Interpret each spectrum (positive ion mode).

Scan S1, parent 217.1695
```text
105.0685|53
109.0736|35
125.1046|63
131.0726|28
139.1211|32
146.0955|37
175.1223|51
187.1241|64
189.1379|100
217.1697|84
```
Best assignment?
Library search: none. No confident formula. Losses from the precursor: C2H4 to 189.1379, C3H6 to 175.1223, C6H6 to 139.1211. Fragments with one fitting formula: 146.0955 C10H12N+. Observed at 6.2 min.

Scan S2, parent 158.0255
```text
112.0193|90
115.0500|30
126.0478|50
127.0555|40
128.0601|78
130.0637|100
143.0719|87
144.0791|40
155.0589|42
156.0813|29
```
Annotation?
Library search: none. No confident formula. Losses from the precursor: CH2O2 to 112.0193. Observed at 6.4 min.

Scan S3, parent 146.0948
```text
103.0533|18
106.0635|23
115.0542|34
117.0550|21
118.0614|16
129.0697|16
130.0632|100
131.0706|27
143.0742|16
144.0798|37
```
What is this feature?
Ion formula probably C10H12N+. Observed at 6.4 min.
Peak assignments: m/z 103.0533 C8H7+; m/z 106.0635 C7H8N+; m/z 115.0542 C9H7+; m/z 129.0697 C10H9+; m/z 130.0632 C9H8N+

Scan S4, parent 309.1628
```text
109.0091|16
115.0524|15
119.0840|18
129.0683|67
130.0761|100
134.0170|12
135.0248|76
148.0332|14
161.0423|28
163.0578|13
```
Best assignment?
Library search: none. Tentative formulas, best first: C16H25N2O2S+ (91% of fragment height); C13H29N2O2S2+ (97% of fragment height). Observed at 6.7 min.

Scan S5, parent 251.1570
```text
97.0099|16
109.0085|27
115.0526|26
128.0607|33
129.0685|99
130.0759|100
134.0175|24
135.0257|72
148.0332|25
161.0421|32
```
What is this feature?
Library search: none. Tentative formulas, best first: C14H23N2S+ (74% of fragment height). If right, neutral C14H22N2S, [M+H]+. Under C14H23N2S+: peaks explained: 135.0257 C8H7S+, 129.0685 C10H9+, 115.0526 C9H7+, 109.0085 C6H5S+, 97.0099 C5H5S+. Observed at 6.8 min.

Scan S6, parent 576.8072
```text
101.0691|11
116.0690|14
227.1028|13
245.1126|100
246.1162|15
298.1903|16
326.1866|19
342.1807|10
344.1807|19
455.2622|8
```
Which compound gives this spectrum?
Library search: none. No confident formula. Fragments with one fitting formula: 116.0690 C5H10NO2+, 101.0691 C4H9N2O+. Observed at 6.9 min.

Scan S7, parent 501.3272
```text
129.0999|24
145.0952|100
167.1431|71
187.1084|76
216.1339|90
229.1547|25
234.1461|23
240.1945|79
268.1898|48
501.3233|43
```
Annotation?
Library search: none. Tentative formulas, best first: C29H45N2O5+ (96% of fragment height). Fragments with one fitting formula: 167.1431 C11H19O+. Observed at 7.2 min.

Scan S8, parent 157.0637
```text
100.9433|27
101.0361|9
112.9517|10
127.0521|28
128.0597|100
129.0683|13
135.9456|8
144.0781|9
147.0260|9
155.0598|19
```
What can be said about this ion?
Ion formula C11H9O+; adduct and structure open. This scan alone may not settle the call. Observed at 7.2 min.
Peak assignments: m/z 101.0361 C8H5+; m/z 127.0521 C10H7+; m/z 129.0683 C10H9+

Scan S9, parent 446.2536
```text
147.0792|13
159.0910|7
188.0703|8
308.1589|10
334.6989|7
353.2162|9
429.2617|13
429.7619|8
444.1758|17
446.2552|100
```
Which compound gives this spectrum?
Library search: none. No confident formula. Observed at 7.2 min.

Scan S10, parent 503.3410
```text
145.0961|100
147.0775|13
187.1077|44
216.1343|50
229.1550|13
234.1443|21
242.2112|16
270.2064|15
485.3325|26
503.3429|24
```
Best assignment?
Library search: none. Tentative formulas, best first: C29H47N2O5+ (93% of fragment height). Observed at 7.3 min.

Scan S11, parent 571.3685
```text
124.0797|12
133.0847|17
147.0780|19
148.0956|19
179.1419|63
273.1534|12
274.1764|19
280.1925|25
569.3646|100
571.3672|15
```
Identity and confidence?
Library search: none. No confident formula. Observed at 7.7 min.

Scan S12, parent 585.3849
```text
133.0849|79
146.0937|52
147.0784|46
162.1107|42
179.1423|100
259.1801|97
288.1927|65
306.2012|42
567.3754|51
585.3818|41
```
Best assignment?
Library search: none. Tentative formulas, best first: C34H53N2O6+ (91% of fragment height). Losses from the precursor: H2O to 567.3754. Observed at 7.8 min.

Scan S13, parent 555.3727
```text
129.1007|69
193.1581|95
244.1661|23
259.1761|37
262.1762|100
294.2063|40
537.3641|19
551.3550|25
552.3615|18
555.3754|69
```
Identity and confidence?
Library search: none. Tentative formulas, best first: C33H51N2O5+ (83% of fragment height); C28H51N4O7+ (87% of fragment height). Observed at 8.0 min.

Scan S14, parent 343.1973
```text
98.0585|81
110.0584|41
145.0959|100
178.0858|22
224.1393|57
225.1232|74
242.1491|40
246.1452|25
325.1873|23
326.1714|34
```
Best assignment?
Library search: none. Tentative formulas, best first: C20H27N2O3+ (96% of fragment height); C15H27N4O5+ (100% of fragment height); C18H28N2NaO3+ (100% of fragment height). Losses from the precursor: NH3 to 326.1714, H2O to 325.1873. Observed at 8.1 min.

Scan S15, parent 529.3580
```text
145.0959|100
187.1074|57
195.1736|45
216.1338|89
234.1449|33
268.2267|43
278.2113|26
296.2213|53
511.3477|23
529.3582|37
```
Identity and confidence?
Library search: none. Tentative formulas, best first: C31H49N2O5+ (94% of fragment height); C26H49N4O7+ (100% of fragment height). Losses from the precursor: H2O to 511.3477. Observed at 8.2 min.

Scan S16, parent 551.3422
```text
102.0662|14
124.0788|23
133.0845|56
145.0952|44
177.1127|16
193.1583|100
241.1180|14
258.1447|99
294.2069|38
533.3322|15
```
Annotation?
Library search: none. Tentative formulas, best first: C28H47N4O7+ (95% of fragment height). Losses from the precursor: H2O to 533.3322. Observed at 8.3 min.

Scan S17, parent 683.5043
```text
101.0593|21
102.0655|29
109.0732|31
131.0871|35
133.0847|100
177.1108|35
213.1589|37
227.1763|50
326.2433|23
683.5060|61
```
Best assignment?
C35H67N6O7+; most likely C35H66N6O7 as [M+H]+. No structure assigned. This scan alone may not settle the call. Observed at 8.5 min.
Peak assignments: m/z 101.0593 C5H9O2+; m/z 102.0655 C3H8N3O+; m/z 109.0732 C6H9N2+; m/z 213.1589 C11H21N2O2+; m/z 227.1763 C17H23+; m/z 683.5060 precursor

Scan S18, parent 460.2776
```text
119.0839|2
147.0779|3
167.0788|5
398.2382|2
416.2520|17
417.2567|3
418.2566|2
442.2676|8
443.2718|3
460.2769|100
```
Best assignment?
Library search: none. Tentative formulas, best first: C25H38N3O5+ (90% of fragment height). If right, neutral C25H37N3O5, [M+H]+. Under C25H38N3O5+: fragment formulas: 442.2676 C25H36N3O4+, 416.2520 C23H34N3O4+, 398.2382 C23H32N3O3+, 167.0788 C8H11N2O2+, 119.0839 C9H11+. Losses from the precursor: H2O to 442.2676. Observed at 8.7 min.

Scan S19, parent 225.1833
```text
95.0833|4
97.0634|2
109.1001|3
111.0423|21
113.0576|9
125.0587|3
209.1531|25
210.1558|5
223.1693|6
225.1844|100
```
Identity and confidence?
C14H25O2+; most likely C14H24O2 as [M+H]+. No structure assigned. This scan alone may not settle the call. Observed at 8.7 min.
Peak assignments: m/z 95.0833 C7H11+; m/z 97.0634 C6H9O+; m/z 109.1001 C8H13+; m/z 111.0423 C6H7O2+; m/z 113.0576 C6H9O2+; m/z 125.0587 C7H9O2+; m/z 209.1531 C13H21O2+; m/z 225.1844 precursor

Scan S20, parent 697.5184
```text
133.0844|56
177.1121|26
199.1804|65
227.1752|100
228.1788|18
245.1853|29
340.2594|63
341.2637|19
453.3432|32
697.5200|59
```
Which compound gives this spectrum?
C36H69N6O7+; most likely C36H68N6O7 as [M+H]+. No structure assigned. Class: Carboxylic acids and derivatives. Observed at 8.9 min.
Structure candidates for C36H68N6O7 [M+H]+, most likely first: CC(C)CC(N)C(=O)NC(CC(C)C)C(=O)NC(CC(C)C)C(=O)NC(CC(C)C)C(=O)NC(CC(C)C)C(=O)NC(CC(C)C)C(=O)O 0.33; other 0.67
Peak assignments: m/z 199.1804 C11H23N2O+; m/z 453.3432 C24H45N4O4+; m/z 697.5200 precursor

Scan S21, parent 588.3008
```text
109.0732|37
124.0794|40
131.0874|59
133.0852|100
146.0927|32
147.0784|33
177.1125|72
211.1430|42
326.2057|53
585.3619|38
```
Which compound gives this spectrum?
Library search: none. No confident formula. Observed at 9.0 min.

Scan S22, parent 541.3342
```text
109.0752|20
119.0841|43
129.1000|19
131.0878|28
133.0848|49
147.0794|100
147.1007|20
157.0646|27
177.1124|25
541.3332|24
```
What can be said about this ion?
Ion formula probably C28H46N4NaO5+. Another ion of the same compound would help confirm this. Observed at 9.0 min.
Peak assignments: m/z 109.0752 C6H9N2+; m/z 119.0841 C9H11+; m/z 129.1000 C6H13N2O+; m/z 147.0794 C10H11O+; m/z 147.1007 C7H15O3+; m/z 157.0646 C11H9O+; m/z 541.3332 precursor

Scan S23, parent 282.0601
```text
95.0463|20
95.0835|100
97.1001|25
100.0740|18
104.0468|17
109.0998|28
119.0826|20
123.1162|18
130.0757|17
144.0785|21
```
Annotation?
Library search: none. Tentative formulas, best first: C13H16NO2S2+ (74% of fragment height). Fragments with one fitting formula: 97.1001 C7H13+. Observed at 9.6 min.

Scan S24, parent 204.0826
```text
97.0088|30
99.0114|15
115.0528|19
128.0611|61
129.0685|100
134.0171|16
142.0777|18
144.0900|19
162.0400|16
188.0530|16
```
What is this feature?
Ion formula probably C12H14NS+. Observed at 9.8 min.
Structure candidates for C12H13NS [M+H]+, most likely first: CNCc1ccccc1-c1cccs1 0.10; 4,6,8-trimethyl-1H-quinoline-2-thione, Cc1cc(C)c2[nH]c(=S)cc(C)c2c1 0.05; other 0.85
Peak assignments: m/z 97.0088 C5H5S+; m/z 115.0528 C9H7+; m/z 129.0685 C10H9+; m/z 188.0530 C11H10NS+

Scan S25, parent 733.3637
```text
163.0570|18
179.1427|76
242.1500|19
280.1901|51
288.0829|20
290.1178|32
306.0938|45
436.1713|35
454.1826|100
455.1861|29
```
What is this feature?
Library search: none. No confident formula. Observed at 10.6 min.

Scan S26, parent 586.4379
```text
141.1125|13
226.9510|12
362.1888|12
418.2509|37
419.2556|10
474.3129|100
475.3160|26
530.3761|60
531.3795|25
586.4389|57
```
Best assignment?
C36H61NO3P+; most likely C36H60NO3P as [M+H]+. No structure assigned. Class: Benzene and substituted derivatives. Observed at 14.9 min.
Structure candidates for C36H60NO3P [M+H]+, most likely first: CCCCN(CCCC)P(=O)(Oc1ccc(C(C)(C)C)cc1C(C)(C)C)Oc1ccc(C(C)(C)C)cc1C(C)(C)C (in silico) 0.11; CC(C)(C)c1cc(C(C)(C)C)c(OP(N)(=O)Oc2c(C(C)(C)C)cc(C(C)(C)C)cc2C(C)(C)C)c(C(C)(C)C)c1 (in silico) 0.03; other 0.86
Peak assignments: m/z 418.2509 C24H37NO3P+; m/z 474.3129 C28H45NO3P+; m/z 530.3761 C32H53NO3P+; m/z 586.4389 precursor

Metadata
Organism: Photorhabdus
Mass spectrometer: impact
Preparation in this study: Bacterial culture extracts analysed by UPLC-HRMS on a Bruker impact QTOF instrument.
Project: Xenorhabdus Photorhabdus GoetheUni
Tags: Xenorhabdus, Photorhabus
